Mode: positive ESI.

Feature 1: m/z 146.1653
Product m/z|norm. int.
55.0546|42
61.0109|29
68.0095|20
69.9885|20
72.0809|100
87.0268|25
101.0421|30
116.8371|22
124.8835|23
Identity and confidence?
[M+H]+ of C7H19N3; best candidate, uncertain: spermidine, NCCCCNCCCN. The spectrum may be mixed. Eluted at 815 s. Energy setting: 30.

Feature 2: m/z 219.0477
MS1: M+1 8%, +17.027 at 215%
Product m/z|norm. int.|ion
53.0390|11|C4H5+ (C8H6O2S lost)
63.0759|2|
95.0493|42|C6H7O+ (C6H4OS lost)
105.0451|18|
141.0005|80|C6H5O2S+ from *S(=O)(=O)c1ccccc1
219.0476|100|C12H11O2S+ precursor
Best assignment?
[M+H]+ of C12H10O2S, probably Diphenylsulfone, O=S(=O)(c1ccccc1)c1ccccc1. Eluted at 815 s. Energy setting: 30.
Possible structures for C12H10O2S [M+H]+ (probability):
  Diphenylsulfone, O=S(=O)(c1ccccc1)c1ccccc1 0.90
  none of these 0.10

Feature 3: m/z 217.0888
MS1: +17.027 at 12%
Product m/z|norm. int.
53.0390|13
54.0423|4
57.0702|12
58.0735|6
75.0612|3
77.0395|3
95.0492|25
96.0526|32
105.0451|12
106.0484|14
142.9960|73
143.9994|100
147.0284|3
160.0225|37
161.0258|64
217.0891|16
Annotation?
Likely magnesium adduct ion: MgC4H16N3O4Na+. Eluted at 816 s. Energy setting: 30.

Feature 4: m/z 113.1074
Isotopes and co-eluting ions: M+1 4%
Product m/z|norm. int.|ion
70.0654|100|C4H8N+ (C2H5N lost)
73.0595|8|
96.0810|93|C6H10N+ (NH3 lost)
113.1073|73|C6H13N2+ precursor
Which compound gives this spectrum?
C6H13N2+; most likely C6H12N2 as [M+H]+. No structure assigned. Eluted at 820 s. Energy setting: 30.

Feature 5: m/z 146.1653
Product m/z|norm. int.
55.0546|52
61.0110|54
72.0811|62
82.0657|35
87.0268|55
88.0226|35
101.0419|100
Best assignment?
Ion formula probably C7H20N3+. Much of the strong signal is not assigned to this ion. The spectrum may be mixed. Eluted at 821 s. Energy setting: 30.

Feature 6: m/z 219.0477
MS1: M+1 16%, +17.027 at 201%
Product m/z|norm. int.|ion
53.0390|17|C4H5+ (C8H6O2S lost)
72.9796|3|
77.0387|6|C6H5+ phenyl
95.0492|63|C6H7O+ (C6H4OS lost)
105.0448|24|
122.1497|3|
141.0006|86|C6H5O2S+ from *S(=O)(=O)c1ccccc1
219.0477|100|C12H11O2S+ precursor
Which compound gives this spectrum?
[M+H]+ of C12H10O2S, probably Diphenylsulfone, O=S(=O)(c1ccccc1)c1ccccc1. Eluted at 825 s. Energy setting: 30.
Possible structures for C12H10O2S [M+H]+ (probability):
  Diphenylsulfone, O=S(=O)(c1ccccc1)c1ccccc1 0.90
  none of these 0.10

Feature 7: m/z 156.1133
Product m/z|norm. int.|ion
69.0699|6|C5H9+ (C2H5N3O lost)
83.0856|18|C6H11+ (CH3N3O lost)
84.0811|12|C5H10N+ (C2H4N2O lost)
93.0699|2|
95.0856|2|
110.0714|3|
110.0960|2|
111.0917|100|C6H11N2+ (CH3NO lost)
112.0756|2|
113.1071|6|C6H13N2+ (HNCO lost)
128.1067|7|
138.0909|2|
139.0755|7|
156.1140|13|C7H14N3O+ precursor
Which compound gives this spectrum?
C7H14N3O+; most likely C7H13N3O as [M+H]+. No structure assigned. Eluted at 817 s. Energy setting: 30.

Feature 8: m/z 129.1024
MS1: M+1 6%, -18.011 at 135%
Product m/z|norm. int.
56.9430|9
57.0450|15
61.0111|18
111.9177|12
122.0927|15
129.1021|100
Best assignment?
Ion formula probably C6H13N2O+. Eluted at 814 s. Energy setting: 30.

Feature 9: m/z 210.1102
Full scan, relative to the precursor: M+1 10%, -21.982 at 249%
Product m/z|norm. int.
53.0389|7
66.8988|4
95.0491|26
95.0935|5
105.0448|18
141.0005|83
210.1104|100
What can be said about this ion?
The ion is C9H17NNaO3+. Another ion of the same compound would help confirm this. Eluted at 817 s. Energy setting: 30.

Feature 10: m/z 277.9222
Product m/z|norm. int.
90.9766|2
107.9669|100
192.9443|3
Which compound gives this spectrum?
Likely salt cluster ion: N3O9Na4+. Eluted at 815 s. Energy setting: 30.

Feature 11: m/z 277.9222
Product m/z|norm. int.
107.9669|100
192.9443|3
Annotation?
Likely inorganic or metal-containing ion. Eluted at 819 s. Energy setting: 30.

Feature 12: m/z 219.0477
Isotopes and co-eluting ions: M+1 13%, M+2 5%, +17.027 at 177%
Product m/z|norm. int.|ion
53.0390|18|C4H5+ (C8H6O2S lost)
77.0388|4|C6H5+ phenyl
95.0493|53|C6H7O+ (C6H4OS lost)
105.0449|19|
141.0006|91|C6H5O2S+ from *S(=O)(=O)c1ccccc1
168.0098|3|
219.0476|100|C12H11O2S+ precursor
What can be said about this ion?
[M+H]+ of C12H10O2S, probably Diphenylsulfone, O=S(=O)(c1ccccc1)c1ccccc1. Eluted at 828 s. Energy setting: 30.
Possible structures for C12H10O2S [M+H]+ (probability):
  Diphenylsulfone, O=S(=O)(c1ccccc1)c1ccccc1 0.90
  none of these 0.10

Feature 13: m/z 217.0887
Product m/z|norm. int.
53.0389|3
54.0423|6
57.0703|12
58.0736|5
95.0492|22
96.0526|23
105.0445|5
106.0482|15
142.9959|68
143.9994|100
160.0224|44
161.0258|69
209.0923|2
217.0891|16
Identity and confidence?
Likely magnesium adduct ion: MgC4H16N3O4Na+. Eluted at 822 s. Energy setting: 30.

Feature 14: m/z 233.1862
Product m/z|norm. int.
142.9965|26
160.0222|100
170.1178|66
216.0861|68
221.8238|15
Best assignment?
Ion formula probably C11H25N2O3+. Much of the strong signal is not assigned to this ion. The spectrum may be mixed. Eluted at 823 s. Energy setting: 30.

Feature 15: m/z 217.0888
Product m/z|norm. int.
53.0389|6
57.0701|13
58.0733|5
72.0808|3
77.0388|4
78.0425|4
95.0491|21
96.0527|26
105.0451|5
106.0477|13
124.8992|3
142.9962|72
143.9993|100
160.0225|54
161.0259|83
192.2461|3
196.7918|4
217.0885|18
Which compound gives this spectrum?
Likely magnesium adduct ion: MgC4H16N3O4Na+. Eluted at 819 s. Energy setting: 30.

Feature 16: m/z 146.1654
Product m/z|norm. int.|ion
55.0545|100|C4H7+ (C3H13N3 lost)
61.0110|43|
72.0809|96|C4H10N+ (C3H10N2 lost)
82.0650|39|
87.0266|25|
98.0604|36|
101.0423|37|
Best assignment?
[M+H]+ of C7H19N3; best candidate, uncertain: spermidine, NCCCCNCCCN. Likely class: Organonitrogen compounds. The spectrum may be mixed. Eluted at 818 s. Energy setting: 30.
Possible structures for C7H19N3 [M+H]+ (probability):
  spermidine, NCCCCNCCCN 0.60
  none of these 0.40

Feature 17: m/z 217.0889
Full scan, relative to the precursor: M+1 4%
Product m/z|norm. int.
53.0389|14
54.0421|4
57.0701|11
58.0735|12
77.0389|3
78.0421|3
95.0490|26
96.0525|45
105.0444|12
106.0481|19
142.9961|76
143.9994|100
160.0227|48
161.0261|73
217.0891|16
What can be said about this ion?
Likely magnesium adduct ion: MgC4H16N3O4Na+. Eluted at 828 s. Energy setting: 30.

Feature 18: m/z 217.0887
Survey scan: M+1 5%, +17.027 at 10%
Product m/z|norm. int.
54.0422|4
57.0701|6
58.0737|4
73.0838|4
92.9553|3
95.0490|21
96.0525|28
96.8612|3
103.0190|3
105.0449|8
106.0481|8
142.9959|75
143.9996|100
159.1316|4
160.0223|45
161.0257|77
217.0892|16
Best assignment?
Likely magnesium adduct ion: MgC4H16N3O4Na+. Eluted at 825 s. Energy setting: 30.

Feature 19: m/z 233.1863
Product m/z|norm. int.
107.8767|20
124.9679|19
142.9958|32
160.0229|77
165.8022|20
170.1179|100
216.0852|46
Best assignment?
Ion formula probably C11H25N2O3+. Much of the strong signal is not assigned to this ion. The spectrum may be mixed. Eluted at 826 s. Energy setting: 30.

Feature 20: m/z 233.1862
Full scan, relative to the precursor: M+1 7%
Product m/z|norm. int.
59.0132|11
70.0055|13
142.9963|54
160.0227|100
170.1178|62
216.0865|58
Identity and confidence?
Ion formula probably C11H25N2O3+. Much of the strong signal is not assigned to this ion. Eluted at 817 s. Energy setting: 30.

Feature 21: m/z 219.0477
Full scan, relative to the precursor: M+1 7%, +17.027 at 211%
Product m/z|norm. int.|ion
53.0389|12|C4H5+ (C8H6O2S lost)
77.0388|4|C6H5+ phenyl
95.0492|47|C6H7O+ (C6H4OS lost)
97.1278|2|
105.0449|24|
141.0006|94|C6H5O2S+ from *S(=O)(=O)c1ccccc1
179.2123|2|
219.0476|100|C12H11O2S+ precursor
Which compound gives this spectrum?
[M+H]+ of C12H10O2S, probably Diphenylsulfone, O=S(=O)(c1ccccc1)c1ccccc1. Eluted at 822 s. Energy setting: 30.
Possible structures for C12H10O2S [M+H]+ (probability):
  Diphenylsulfone, O=S(=O)(c1ccccc1)c1ccccc1 0.90
  none of these 0.10

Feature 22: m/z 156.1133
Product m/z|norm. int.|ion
55.0184|3|
55.0545|3|
69.0702|10|C5H9+ (C2H5N3O lost)
83.0856|20|C6H11+ (CH3N3O lost)
84.0809|19|C5H10N+ (C2H4N2O lost)
93.0702|5|
110.0720|2|
111.0918|100|C6H11N2+ (CH3NO lost)
112.0760|4|
113.1076|11|C6H13N2+ (HNCO lost)
121.0654|2|
128.1070|5|
138.0911|3|
139.0757|11|
156.1142|19|C7H14N3O+ precursor
Which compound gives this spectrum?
C7H14N3O+; most likely C7H13N3O as [M+H]+. No structure assigned. Eluted at 820 s. Energy setting: 30.

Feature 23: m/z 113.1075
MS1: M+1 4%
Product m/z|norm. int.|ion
54.0753|9|
70.0653|92|C4H8N+ (C2H5N lost)
96.0809|100|C6H10N+ (NH3 lost)
113.1075|85|C6H13N2+ precursor
What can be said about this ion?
C6H13N2+; most likely C6H12N2 as [M+H]+. No structure assigned. Eluted at 814 s. Energy setting: 30.

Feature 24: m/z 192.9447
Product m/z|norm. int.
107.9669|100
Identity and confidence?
Likely inorganic or metal-containing ion. Eluted at 814 s. Energy setting: 30.

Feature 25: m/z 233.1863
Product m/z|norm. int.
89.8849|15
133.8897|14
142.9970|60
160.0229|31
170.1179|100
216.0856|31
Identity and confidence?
Ion formula probably C11H25N2O3+. Much of the strong signal is not assigned to this ion. Eluted at 820 s. Energy setting: 30.

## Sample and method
Species: Arabidopsis thaliana
Instrument: Thermo Q Exactive HF hybrid Orbitrap
Material: plant tissue
Method: HILIC amide, positive mode
Title: Arabidopsis Nit1 knockout metabolomics
Repository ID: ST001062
